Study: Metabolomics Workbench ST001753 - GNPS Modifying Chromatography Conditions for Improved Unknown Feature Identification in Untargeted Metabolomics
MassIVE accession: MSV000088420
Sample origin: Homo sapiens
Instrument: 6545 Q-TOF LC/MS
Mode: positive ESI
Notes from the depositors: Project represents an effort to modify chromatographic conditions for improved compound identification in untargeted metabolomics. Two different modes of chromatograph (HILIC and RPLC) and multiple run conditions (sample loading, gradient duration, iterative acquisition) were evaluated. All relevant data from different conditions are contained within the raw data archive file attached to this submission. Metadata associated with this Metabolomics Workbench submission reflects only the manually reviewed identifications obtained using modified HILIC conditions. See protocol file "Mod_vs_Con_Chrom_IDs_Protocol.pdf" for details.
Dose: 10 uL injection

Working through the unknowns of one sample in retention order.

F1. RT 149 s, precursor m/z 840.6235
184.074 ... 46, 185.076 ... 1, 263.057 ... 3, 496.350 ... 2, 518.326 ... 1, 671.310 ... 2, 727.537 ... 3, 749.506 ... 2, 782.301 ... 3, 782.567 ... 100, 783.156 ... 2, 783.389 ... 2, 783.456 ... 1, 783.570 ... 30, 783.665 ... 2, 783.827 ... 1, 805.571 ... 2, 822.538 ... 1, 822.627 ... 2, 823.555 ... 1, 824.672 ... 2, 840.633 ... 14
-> Tentative composition C47H88N2O8P+.

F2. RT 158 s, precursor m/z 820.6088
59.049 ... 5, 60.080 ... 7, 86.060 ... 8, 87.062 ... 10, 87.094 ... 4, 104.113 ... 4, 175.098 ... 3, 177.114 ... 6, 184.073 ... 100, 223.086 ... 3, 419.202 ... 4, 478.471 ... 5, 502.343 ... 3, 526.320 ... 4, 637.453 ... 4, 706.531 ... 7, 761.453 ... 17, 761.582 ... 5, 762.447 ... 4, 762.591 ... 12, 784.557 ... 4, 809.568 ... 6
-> Tentative composition C44H87NO10P+. This scan alone may not settle the call.
Assigned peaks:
59.049: C3H7O+
60.080: C3H10N+
86.060: C4H8NO+
184.073: C5H15NO4P+

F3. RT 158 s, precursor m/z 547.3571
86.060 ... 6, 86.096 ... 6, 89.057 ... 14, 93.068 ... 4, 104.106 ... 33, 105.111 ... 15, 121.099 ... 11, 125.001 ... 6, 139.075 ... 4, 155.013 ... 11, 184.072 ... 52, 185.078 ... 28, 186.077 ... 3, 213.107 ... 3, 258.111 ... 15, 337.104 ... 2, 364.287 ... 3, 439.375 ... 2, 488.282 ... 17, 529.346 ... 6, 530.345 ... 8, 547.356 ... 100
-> A weak lead: LPC 20:3, C28H52NO7P, [M+H]+. The selected precursor is its M+1 isotope peak.

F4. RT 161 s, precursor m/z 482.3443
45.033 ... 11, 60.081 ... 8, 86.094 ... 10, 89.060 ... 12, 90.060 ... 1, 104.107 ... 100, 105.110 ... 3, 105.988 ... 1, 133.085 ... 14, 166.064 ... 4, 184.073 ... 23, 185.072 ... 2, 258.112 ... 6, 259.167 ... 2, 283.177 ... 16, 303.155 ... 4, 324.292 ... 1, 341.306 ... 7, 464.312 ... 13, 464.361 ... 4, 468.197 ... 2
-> By mass alone: 104.107 C5H14NO+, 89.060 C4H9O2+, 60.081 C3H10N+, 45.033 C2H5O+. Often a marker: 104.107 (choline); isomers are possible. Tentative formulas, best first: C27H48NO6+ 0.13.

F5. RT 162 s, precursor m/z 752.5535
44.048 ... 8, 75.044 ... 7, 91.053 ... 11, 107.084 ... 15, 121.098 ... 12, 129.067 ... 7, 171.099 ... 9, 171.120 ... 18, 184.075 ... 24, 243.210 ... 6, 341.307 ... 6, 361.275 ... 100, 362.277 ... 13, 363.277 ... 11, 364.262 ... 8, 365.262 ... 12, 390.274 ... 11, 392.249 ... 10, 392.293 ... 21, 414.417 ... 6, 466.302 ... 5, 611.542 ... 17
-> Tentative composition C43H79NO7P+. Likely class: Glycerophospholipids.
Assigned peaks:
75.044: C3H7O2+
91.053: C7H7+
184.075: C12H10NO+
243.210: C18H27+
361.275: C23H37O3+
390.274: C20H41NO4P+
611.542: C41H71O3+

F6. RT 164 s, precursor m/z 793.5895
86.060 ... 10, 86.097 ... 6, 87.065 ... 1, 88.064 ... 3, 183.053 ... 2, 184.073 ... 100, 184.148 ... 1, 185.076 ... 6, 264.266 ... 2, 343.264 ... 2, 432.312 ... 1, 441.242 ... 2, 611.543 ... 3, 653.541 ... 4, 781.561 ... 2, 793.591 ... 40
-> A weak lead: PC O-38:6, C46H82NO7P, [M+H]+. The selected precursor is its M+1 isotope peak.

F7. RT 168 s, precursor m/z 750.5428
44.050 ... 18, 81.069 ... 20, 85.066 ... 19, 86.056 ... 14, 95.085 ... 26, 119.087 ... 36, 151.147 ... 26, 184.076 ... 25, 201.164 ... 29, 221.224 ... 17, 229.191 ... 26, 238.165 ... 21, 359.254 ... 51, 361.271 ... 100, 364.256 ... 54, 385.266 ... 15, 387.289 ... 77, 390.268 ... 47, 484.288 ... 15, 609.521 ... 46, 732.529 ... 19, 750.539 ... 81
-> Ion formula C43H77NO7P+; adduct and structure open.

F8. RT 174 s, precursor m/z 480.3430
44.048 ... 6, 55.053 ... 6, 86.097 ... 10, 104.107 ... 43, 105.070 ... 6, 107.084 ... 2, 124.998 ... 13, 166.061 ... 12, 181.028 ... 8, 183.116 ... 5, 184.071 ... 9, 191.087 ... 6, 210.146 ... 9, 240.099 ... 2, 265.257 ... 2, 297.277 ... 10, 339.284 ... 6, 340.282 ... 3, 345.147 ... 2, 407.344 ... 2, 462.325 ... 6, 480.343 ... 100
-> C24H51NO6P+; most likely C24H50NO6P as [M+H]+. No structure assigned.

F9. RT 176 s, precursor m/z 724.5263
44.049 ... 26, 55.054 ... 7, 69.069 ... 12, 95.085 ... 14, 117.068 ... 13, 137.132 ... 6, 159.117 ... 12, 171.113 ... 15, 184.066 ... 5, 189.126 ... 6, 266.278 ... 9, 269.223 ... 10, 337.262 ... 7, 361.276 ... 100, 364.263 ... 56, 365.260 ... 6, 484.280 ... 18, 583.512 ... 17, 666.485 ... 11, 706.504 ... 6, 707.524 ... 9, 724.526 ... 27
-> C41H75NO7P+; most likely C41H74NO7P as [M+H]+. No structure assigned. Likely class: Glycerophospholipids.
Assigned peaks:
44.049: C2H6N+
55.054: C4H7+
69.069: C5H9+
95.085: C7H11+
137.132: C10H17+
159.117: C12H15+
364.263: C25H34NO+
484.280: C25H43NO6P+
666.485: C38H69NO6P+
724.526: C41H75NO7P+ (precursor)

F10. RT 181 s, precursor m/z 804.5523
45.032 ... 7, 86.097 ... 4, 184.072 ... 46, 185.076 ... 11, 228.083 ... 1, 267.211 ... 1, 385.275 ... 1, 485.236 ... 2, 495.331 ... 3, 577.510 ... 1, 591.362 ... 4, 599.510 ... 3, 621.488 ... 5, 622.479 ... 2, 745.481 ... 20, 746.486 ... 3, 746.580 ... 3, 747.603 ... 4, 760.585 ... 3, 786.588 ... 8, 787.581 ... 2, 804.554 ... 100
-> Tentative composition C44H80NNaO8P+. Likely class: Glycerophospholipids.
Assigned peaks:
745.481: C41H71NaO8P+
804.554: C44H80NNaO8P+ (precursor)

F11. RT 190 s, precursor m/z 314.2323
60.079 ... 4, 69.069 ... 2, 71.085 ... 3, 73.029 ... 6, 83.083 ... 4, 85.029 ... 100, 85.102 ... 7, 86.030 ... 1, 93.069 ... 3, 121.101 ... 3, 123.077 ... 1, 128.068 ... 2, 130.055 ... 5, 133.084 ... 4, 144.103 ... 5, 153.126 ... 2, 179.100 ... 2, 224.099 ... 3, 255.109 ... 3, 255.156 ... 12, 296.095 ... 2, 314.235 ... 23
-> Tentative formulas, best first: C17H32NO4+ 0.61. If C17H32NO4+: assigned ions: 144.103 C7H14NO2+, 85.029 C4H5O2+, 73.029 C3H5O2+. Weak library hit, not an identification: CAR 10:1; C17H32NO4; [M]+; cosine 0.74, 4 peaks.

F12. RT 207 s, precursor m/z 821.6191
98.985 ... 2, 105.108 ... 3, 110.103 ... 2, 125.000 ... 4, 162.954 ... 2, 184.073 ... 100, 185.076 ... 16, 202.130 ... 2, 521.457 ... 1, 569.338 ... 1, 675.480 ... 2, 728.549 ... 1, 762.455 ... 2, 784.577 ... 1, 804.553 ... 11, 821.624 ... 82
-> Probably PC O-40:6, C48H86NO7P, as [M+H]+. The selected precursor is its M+1 isotope peak.

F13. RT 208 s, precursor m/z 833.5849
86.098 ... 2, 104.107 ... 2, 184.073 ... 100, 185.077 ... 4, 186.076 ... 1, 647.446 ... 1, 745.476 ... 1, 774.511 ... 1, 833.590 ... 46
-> Probably PC 40:7, C48H82NO8P, as [M+H]+. The selected precursor is its M+1 isotope peak.

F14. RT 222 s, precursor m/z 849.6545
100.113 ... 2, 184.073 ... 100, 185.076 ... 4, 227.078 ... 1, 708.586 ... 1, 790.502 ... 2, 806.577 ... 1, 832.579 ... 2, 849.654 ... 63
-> A weak lead: PC O-42:6, C50H90NO7P, [M+H]+. The selected precursor is its M+1 isotope peak.

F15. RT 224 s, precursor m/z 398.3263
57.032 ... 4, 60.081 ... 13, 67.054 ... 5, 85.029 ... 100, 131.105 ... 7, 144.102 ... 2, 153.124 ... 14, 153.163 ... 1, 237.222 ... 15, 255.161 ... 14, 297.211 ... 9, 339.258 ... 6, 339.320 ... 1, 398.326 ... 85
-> Tentative formulas, best first: C23H44NO4+ 0.64. If right, neutral C23H43NO4, [M+H]+. If C23H44NO4+: fragments: 85.029 C4H5O2+, 67.054 C5H7+, 60.081 C3H10N+.

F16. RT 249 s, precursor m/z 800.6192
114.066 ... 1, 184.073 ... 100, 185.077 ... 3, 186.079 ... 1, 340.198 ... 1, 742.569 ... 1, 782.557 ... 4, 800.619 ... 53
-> Tentative composition C45H87NO8P+. Likely class: Glycerophospholipids.
Assigned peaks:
184.073: C5H15NO4P+
800.619: C45H87NO8P+ (precursor)

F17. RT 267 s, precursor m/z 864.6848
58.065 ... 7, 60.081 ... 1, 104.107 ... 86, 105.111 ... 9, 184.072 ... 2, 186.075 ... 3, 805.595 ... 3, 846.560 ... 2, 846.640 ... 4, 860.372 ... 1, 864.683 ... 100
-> By mass alone: 104.107 C5H14NO+, 58.065 C3H8N+. Often a marker: 104.107 (choline); isomers are possible.

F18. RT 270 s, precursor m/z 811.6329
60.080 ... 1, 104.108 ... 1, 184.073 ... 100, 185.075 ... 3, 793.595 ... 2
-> Tentative composition C46H88N2O7P+.
Assigned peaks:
184.073: C5H15NO4P+

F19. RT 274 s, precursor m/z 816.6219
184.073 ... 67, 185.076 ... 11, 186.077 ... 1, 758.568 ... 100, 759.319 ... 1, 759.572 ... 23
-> Ion formula C47H88NNaO6P+; adduct and structure open. This ion alone may not settle the call.

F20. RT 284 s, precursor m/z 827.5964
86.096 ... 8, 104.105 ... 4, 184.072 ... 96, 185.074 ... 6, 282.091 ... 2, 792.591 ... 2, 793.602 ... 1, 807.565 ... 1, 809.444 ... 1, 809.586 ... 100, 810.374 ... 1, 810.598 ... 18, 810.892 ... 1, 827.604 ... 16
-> Precursor loses H2O to 809.586. By mass alone: 86.096 C5H12N+.

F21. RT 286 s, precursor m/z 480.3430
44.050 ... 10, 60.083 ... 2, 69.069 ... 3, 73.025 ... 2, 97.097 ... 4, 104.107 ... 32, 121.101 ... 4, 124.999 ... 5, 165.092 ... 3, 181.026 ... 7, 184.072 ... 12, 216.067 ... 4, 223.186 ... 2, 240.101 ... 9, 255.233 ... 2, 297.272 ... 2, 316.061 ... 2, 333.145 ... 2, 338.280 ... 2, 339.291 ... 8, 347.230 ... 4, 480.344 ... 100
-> C24H51NO6P+; most likely C24H50NO6P as [M+H]+. No structure assigned. Likely class: Glycerophospholipids.
Assigned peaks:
44.050: C2H6N+
69.069: C5H9+
104.107: C5H14NO+
121.101: C9H13+
124.999: C2H6O4P+
181.026: C5H10O5P+
255.233: C16H31O2+
338.280: C17H41NO3P+
480.344: C24H51NO6P+ (precursor)

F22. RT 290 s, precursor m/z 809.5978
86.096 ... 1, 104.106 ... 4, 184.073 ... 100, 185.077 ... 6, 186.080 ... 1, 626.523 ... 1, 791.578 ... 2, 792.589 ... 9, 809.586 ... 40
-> A weak lead: PC 34:1;O2, C42H82NO10P, [M+NH4]+.
Assigned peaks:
104.106: C5H14NO+
184.073: C5H15NO4P+
